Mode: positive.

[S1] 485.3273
95.0857 61 C7H11+
107.0858 48 C8H11+
109.1013 35 C8H13+
119.0856 54 C9H11+
121.1014 44 C9H13+
133.1013 41 C10H13+
145.1013 56 C11H13+
147.1170 45 C11H15+
159.1171 66 C12H15+
161.1328 36 C12H17+
162.1128 100
173.1328 75 C13H17+
175.1484 71 C13H19+
187.1483 67 C14H19+
201.1640 80 C15H21+
219.1383 57 C14H19O2+
439.3214 41 C29H43O3+
467.3172 42 C30H43O4+
Annotation: The ion is C30H45O5+. (p = 0.92). It comes off at 4.5 min.

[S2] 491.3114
84.0810 100 C5H10N+
95.0857 12 C7H11+
100.1122 12 C6H14N+
128.0707 22 C6H10NO2+
128.1071 15 C7H14NO+
130.0864 43
159.1172 11 C12H15+
166.1593 24 C11H20N+
173.1329 17 C13H17+
175.1486 17 C13H19+
183.1859 23 C11H23N2+
187.1483 13 C14H19+
191.1431 19 C13H19O+
255.1705 35 C13H23N2O3+
327.1952 16 C21H27O3+
473.3014 73 C27H41N2O5+
474.3050 25
491.3125 15 precursor
Annotation: Tentative composition C27H43N2O6+. (p = 0.77). It comes off at 4.0 min.

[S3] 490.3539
81.0701 52 C6H9+
95.0858 83 C7H11+
107.0857 60 C8H11+
109.1013 55 C8H13+
119.0859 67 C9H11+
121.1014 59 C9H13+
133.1016 50 C10H13+
135.1170 52 C10H15+
145.1015 58 C11H13+
147.1168 50 C11H15+
149.0965 51 C10H13O+
149.1324 46 C11H17+
159.1170 67 C12H15+
161.1330 72 C12H17+
173.1329 73 C13H17+
187.1485 100 C14H19+
189.1640 59 C14H21+
201.1644 69 C15H21+
Annotation: Likely formula C29H44O5 ([M+NH4]+, ion C29H48NO5+). (p = 0.88). It comes off at 4.5 min.

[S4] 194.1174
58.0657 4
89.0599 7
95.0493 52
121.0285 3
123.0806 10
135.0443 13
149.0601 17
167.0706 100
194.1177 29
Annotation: The ion is C11H16NO2+. It comes off at 4.9 min.

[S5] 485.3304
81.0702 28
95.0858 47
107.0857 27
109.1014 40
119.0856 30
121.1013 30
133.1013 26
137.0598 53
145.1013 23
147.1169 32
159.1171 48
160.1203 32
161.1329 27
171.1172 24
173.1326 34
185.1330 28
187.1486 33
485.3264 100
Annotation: Small ions: 173.1326 C13H17+, 171.1172 C13H15+, 161.1329 C12H17+, 159.1171 C12H15+, 147.1169 C11H15+, 145.1013 C11H13+, 133.1013 C10H13+, 121.1013 C9H13+, 119.0856 C9H11+, 109.1014 C8H13+, 107.0857 C8H11+, 95.0858 C7H11+, 81.0702 C6H9+. Ranked ion formulas (unconfirmed): C23H49O10+ 0.11. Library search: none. It comes off at 4.7 min.

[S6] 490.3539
81.0701 11 C6H9+
95.0857 20 C7H11+
107.0858 11 C8H11+
109.1014 12 C8H13+
121.1013 18 C9H13+
133.1012 8 C10H13+
135.1171 13 C10H15+
149.1327 22 C11H17+
173.1328 10 C13H17+
175.1485 9 C13H19+
177.1640 100 C13H21+
178.1675 14
189.1640 14 C14H21+
203.1796 11 C15H23+
357.2795 41 C24H37O2+
409.3110 13 C28H41O2+
455.3158 25 C29H43O4+
456.3193 9
Annotation: Likely formula C29H44O5 ([M+NH4]+, ion C29H48NO5+). (p = 0.88). It comes off at 4.9 min.

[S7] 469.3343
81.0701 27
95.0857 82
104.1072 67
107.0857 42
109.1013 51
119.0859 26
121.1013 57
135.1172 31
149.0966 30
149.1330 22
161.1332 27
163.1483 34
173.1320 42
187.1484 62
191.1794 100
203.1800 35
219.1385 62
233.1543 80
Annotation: Small ions: 163.1483 C12H19+, 161.1332 C12H17+, 149.1330 C11H17+, 149.0966 C10H13O+, 135.1172 C10H15+, 121.1013 C9H13+, 119.0859 C9H11+, 109.1013 C8H13+, 107.0857 C8H11+, 104.1072 C5H14NO+, 95.0857 C7H11+, 81.0701 C6H9+. No confident formula. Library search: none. It comes off at 5.1 min.

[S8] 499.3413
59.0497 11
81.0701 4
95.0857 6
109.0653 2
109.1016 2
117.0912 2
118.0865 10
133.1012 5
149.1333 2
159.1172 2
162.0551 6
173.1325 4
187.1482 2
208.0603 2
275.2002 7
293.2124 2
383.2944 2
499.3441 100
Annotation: Small ions: 173.1325 C13H17+, 159.1172 C12H15+, 149.1333 C11H17+, 133.1012 C10H13+, 118.0865 C5H12NO2+, 109.1016 C8H13+, 109.0653 C7H9O+, 95.0857 C7H11+, 81.0701 C6H9+, 59.0497 C3H7O+. No confident formula. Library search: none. It comes off at 4.2 min.

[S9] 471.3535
95.0857 100 C7H11+
105.0701 46 C8H9+
107.0857 71 C8H11+
109.1014 72 C8H13+
119.0857 58 C9H11+
121.1013 64 C9H13+
133.1013 50 C10H13+
135.1168 45 C10H15+
145.1014 54 C11H13+
147.1171 63 C11H15+
159.1170 64 C12H15+
161.1327 62 C12H17+
173.1328 55 C13H17+
175.1484 80 C13H19+
187.1483 65 C14H19+
201.1640 45 C15H21+
205.1590 75 C14H21O+
453.3394 58
Annotation: Tentative composition C24H47N4O5+. This spectrum alone may not be enough to confirm it. (p = 0.77). It comes off at 4.8 min.
Structure candidates for C24H46N4O5 [M+H]+, most likely first: NCCCCCCNC(=O)CCCCC(=O)NCCCCCCNC(=O)CCCCC(=O)O, p=38%; something else, p=62%

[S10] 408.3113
84.0810 3
107.0858 4 C8H11+
121.1013 4
135.1169 3
145.1013 3
147.1172 4 C11H15+
159.1171 5 C12H15+
213.1641 8 C16H21+
227.1798 4
285.2218 4
319.2420 8 C24H31+
337.2528 40 C24H33O+
338.2562 12
355.2639 100 C24H35O2+
356.2671 29
373.2744 37 C24H37O3+
374.2777 11
408.3111 8 precursor
Annotation: Tentatively 7alpha-hydroxy-3-oxo-5beta-cholan-24-oate, CC(CCC(=O)O)C1CCC2C3C(O)CC4CC(=O)CCC4(C)C3CCC12C or a related isomer (C24H38O4, [M+NH4]+). Likely class: Steroids and steroid derivatives. (p = 0.68). It comes off at 5.0 min.
Structure candidates for C24H38O4 [M+NH4]+, most likely first: 7alpha-hydroxy-3-oxo-5beta-cholan-24-oate, CC(CCC(=O)O)C1CCC2C3C(O)CC4CC(=O)CCC4(C)C3CCC12C, p=41%; 12alpha-hydroxy-3-oxo-5beta-cholan-24-oate, CC(CCC(=O)O)C1CCC2C3CCC4CC(=O)CCC4(C)C3CC(O)C12C, p=24%; 3beta-Hydroxy-11-oxo-5beta-cholan-24-oic Acid, CC(CCC(=O)O)C1CCC2C3CCC4CC(O)CCC4(C)C3C(=O)CC12C, p=6%; CC(CCC(=O)O)C1CCC2C3CC(=O)C4CC(O)CCC4(C)C3CCC12C, p=5%; something else, p=24%

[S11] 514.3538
81.0701 44 C6H9+
95.0857 100 C7H11+
107.0856 46 C8H11+
119.0857 49 C9H11+
121.1013 57 C9H13+
133.1014 46 C10H13+
147.1171 53 C11H15+
159.1169 54 C12H15+
161.1328 56 C12H17+
163.1483 65 C12H19+
173.1328 57 C13H17+
175.1483 79 C13H19+
187.1484 79 C14H19+
189.1639 70 C14H21+
201.1639 63 C15H21+
289.1798 63
437.3053 74
455.3160 55
Annotation: Tentative composition C28H52NO5S+. This scan alone may not settle the call. (p = 0.71). It comes off at 4.7 min.

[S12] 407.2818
81.0701 29 C6H9+
93.0702 30 C7H9+
95.0858 51 C7H11+
107.0857 33 C8H11+
109.1013 25 C8H13+
119.0857 100 C9H11+
133.1014 23 C10H13+
135.1170 22 C10H15+
145.1014 24 C11H13+
159.1171 50 C12H15+
161.1331 23 C12H17+
173.1331 23 C13H17+
201.1646 20 C15H21+
335.2375 37 C24H31O+
343.2638 24 C23H35O2+
353.2478 76 C24H33O2+
371.2583 21 C24H35O3+
407.2809 30 precursor
Annotation: Likely formula C24H38O5 ([M+H]+, ion C24H39O5+). This scan alone may not settle the call. (p = 0.87). It comes off at 4.4 min.
Structure candidates for C24H38O5 [M+H]+, most likely first: CC(CCC(=O)O)C1CCC2C3C(=O)C(O)C4CC(O)CCC4(C)C3CCC12C, p=11%; 3alpha,12beta-Dihydroxy-11-oxo-5beta-cholan-24-oic Acid, CC(CCC(=O)O)C1CCC2C3CCC4CC(O)CCC4(C)C3C(=O)C(O)C12C, p=5%; 7-Ketodeoxycholic acid, CC(CCC(=O)O)C1CCC2C3C(=O)CC4CC(O)CCC4(C)C3CC(O)C12C, p=4%; CC(CCC(=O)O)C1CCC2C3CCC4CC(O)CCC4(C)C3CC(=O)OC12C, p=3%; something else, p=77%

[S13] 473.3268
95.0856 53 C7H11+
107.0857 35 C8H11+
119.0856 42 C9H11+
121.1013 31 C9H13+
133.1013 40 C10H13+
145.1013 45 C11H13+
147.1170 41 C11H15+
149.1327 38 C11H17+
159.1171 45 C12H15+
161.1327 55 C12H17+
163.1484 40 C12H19+
173.1328 68 C13H17+
175.1483 100 C13H19+
187.1483 77 C14H19+
193.1589 46 C13H21O+
199.1483 35 C15H19+
201.1639 35 C15H21+
437.3051 38
Annotation: Tentatively trihydroxycholestanoic acid, CC(CCCC(C)C1CCC2C3C(O)CC4CC(O)CCC4(C)C3CC(O)C12C)C(=O)O (C27H46O5, [M+Na]+). This ion alone may not settle the call. (p = 0.57). It comes off at 4.7 min.

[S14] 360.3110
67.0547 15 C5H7+
81.0701 33 C6H9+
95.0857 48 C7H11+
96.0889 12
107.0856 14 C8H11+
109.1014 25 C8H13+
121.1012 18 C9H13+
123.1172 17 C9H15+
135.1169 13 C10H15+
136.1205 11
147.1169 15 C11H15+
161.1329 14 C12H17+
163.0759 29
261.2212 25 C18H29O+
279.2318 100 C18H31O2+
280.2362 17
297.2419 62 C18H33O3+
298.2451 18
Annotation: Likely formula C20H38O4 ([M+NH4]+, ion C20H42NO4+). (p = 0.84). It comes off at 4.7 min.

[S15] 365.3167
70.0656 34 C4H8N+
72.0812 100 C4H10N+
89.1075 8 C4H13N2+
91.0543 6 C7H7+
93.0701 6 C7H9+
95.0857 6 C7H11+
105.0701 8 C8H9+
119.0857 9 C9H11+
126.0916 6 C7H12NO+
133.1014 7 C10H13+
138.1278 8 C9H16N+
175.1485 8 C13H19+
217.1958 9 C16H25+
259.2058 7
330.2794 52 C22H36NO+
331.2828 13
347.3067 62 C22H39N2O+
348.3102 18
Annotation: Tentatively the lipid FA 18:3;O amide of putrescine (C22H40N2O2, [M+H]+). (p = 0.81). It comes off at 4.3 min.

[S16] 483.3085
59.0497 4 C3H7O+
67.0546 4 C5H7+
81.0699 5 C6H9+
85.0285 6 C4H5O2+
95.0857 9 C7H11+
107.0856 4 C8H11+
109.1009 4 C8H13+
119.0856 4 C9H11+
133.1015 4 C10H13+
135.1164 4 C10H15+
149.0963 4 C10H13O+
159.1174 3 C12H15+
161.1328 4 C12H17+
187.1475 4 C14H19+
299.2583 14 C18H35O3+
333.2401 3
429.3368 6
483.3075 100 precursor
Annotation: Tentatively the lipid LPG O-17:1 (C23H47O8P, [M+H]+). This scan alone may not settle the call. (p = 0.56). It comes off at 4.9 min.

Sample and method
Organism: Mus musculus
Mass spectrometer: Q Exactive
Material: feces
Method: C18 UHPLC, Q Exactive, positive mode
Strain: C57BL/6N
Dataset: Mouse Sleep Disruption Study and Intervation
